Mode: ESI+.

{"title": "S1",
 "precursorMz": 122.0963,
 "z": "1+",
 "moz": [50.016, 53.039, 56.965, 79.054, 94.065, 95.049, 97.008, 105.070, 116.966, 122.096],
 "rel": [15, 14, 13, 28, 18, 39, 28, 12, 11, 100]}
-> Likely formula C8H11N ([M+H]+, ion C8H12N+). (p = 0.74). Elutes at 2.2 min.
Peak assignments: 50.016 C4H2+•; 53.039 C4H5+ loss of C4H7N; 79.054 C6H7+ loss of C2H5N; 94.065 C6H8N+ loss of C2H4; 105.070 C8H9+ loss of NH3; 122.096 precursor
Structure candidates for C8H11N [M+H]+, most likely first: 2-Ethylaniline, CCc1ccccc1N (0.21); something else (0.79)

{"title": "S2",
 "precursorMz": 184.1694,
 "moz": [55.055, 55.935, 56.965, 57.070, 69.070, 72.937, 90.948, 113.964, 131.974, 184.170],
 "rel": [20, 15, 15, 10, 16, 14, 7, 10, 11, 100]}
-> Composition C11H22NO+; not identified further. Elutes at 2.2 min.

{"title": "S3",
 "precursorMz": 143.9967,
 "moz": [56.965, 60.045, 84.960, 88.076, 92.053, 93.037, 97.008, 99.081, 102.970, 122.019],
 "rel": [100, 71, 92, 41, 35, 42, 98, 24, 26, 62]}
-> No annotation. Elutes at 2.2 min.

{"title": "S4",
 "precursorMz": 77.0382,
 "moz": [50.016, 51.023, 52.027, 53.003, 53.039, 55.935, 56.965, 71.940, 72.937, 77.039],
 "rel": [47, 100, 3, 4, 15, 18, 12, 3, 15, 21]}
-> [M+H-H2O]+ of C6H6O; best candidate, uncertain: Phenol, Oc1ccccc1. (p = 0.68). Elutes at 2.2 min.
Peak assignments: 50.016 C4H2+•; 51.023 C4H3+ loss of C2H2; 77.039 precursor
Structure candidates for C6H6O [M+H-H2O]+, most likely first: Phenol, Oc1ccccc1 (0.68); something else (0.32)

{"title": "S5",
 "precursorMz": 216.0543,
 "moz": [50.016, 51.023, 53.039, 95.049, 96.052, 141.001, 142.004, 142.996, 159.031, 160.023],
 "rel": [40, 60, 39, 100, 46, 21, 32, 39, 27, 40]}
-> Low-mass fragments fit 53.039 C4H5+, 51.023 C4H3+. Elutes at 2.2 min.

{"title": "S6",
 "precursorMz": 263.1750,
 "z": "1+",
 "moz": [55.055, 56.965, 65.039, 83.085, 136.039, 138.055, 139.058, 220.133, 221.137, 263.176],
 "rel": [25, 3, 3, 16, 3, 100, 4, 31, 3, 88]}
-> Ion formula probably C15H23N2O2+. (p = 0.61). Elutes at 2.2 min.
Peak assignments: 55.055 C4H7+; 83.085 C6H11+; 138.055 C7H8NO2+; 220.133 C13H18NO2+ loss of C2H5N; 263.176 precursor
Structure candidates for C15H22N2O2 [M+H]+, most likely first: 4-(2-aminoethoxy)-N-cyclohexylbenzamide, NCCOc1ccc(C(=O)NC2CCCCC2)cc1 (0.10); something else (0.90)

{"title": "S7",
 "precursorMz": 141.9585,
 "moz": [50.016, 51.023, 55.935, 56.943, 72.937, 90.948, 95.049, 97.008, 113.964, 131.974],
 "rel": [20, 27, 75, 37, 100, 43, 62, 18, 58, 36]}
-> Reads as iron adduct ion (FeC3H4NO2+). (p = 0.97). Elutes at 2.2 min.

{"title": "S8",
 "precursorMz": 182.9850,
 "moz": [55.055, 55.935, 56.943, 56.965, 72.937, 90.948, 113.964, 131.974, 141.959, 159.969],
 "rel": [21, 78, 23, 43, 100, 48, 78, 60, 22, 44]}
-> Likely inorganic or metal-containing ion. (p = 0.80). Elutes at 2.2 min.

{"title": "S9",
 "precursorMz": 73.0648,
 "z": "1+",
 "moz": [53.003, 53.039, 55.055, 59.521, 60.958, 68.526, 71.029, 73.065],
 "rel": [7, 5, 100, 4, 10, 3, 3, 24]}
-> Likely formula C4H8O ([M+H]+, ion C4H9O+). (p = 0.95). Elutes at 2.2 min.
Peak assignments: 55.055 C4H7+ loss of H2O; 73.065 precursor
Structure candidates for C4H8O [M+H]+, most likely first: Tetrahydrofuran, C1CCOC1 (0.34); Butanone, CCC(C)=O (0.08); 2-methylpropanal, CC(C)C=O (0.06); Cyclobutanol, OC1CCC1 (0.03); something else (0.49)

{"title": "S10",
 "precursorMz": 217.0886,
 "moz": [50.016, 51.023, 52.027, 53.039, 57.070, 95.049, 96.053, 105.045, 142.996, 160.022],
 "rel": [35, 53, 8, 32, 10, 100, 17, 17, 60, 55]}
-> Low-mass fragments fit 57.070 C4H9+, 53.039 C4H5+, 51.023 C4H3+. Elutes at 2.2 min.

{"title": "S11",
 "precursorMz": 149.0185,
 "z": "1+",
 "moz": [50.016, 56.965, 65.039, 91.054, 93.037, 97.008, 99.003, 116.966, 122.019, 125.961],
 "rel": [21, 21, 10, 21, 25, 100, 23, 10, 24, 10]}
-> Likely inorganic or metal-containing ion. This scan alone may not settle the call. (p = 0.78). Elutes at 2.3 min.

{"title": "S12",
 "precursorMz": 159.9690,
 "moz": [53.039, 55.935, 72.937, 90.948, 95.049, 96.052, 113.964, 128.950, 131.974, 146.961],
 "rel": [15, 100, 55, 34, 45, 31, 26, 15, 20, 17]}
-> Reads as iron adduct ion (FeC3H6NO3+). (p = 0.97). Elutes at 2.3 min.

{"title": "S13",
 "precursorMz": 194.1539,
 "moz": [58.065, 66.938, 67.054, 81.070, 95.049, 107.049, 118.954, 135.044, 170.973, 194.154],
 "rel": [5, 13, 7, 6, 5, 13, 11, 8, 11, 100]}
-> Ion formula probably C12H20NO+. This scan alone may not settle the call. (p = 0.86). Elutes at 2.3 min.
Peak assignments: 58.065 C3H8N+; 67.054 C5H7+; 81.070 C6H9+; 95.049 C6H7O+ loss of C6H13N; 107.049 C7H7O+ loss of C5H13N; 194.154 precursor

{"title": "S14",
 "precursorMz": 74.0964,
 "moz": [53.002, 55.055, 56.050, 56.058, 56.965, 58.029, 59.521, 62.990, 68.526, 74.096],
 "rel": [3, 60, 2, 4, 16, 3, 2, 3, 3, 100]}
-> Ion formula probably C4H12N+. Elutes at 2.3 min.

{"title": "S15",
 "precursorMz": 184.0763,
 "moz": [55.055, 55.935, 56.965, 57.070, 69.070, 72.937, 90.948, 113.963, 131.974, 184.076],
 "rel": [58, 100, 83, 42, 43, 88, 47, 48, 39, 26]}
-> Not annotated. Elutes at 2.3 min.

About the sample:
Sample origin: Homo sapiens
Mass spectrometer: Q Exactive
Method: 10 uL injection
Clinical group: first episode psychosis
Material: plasma
Data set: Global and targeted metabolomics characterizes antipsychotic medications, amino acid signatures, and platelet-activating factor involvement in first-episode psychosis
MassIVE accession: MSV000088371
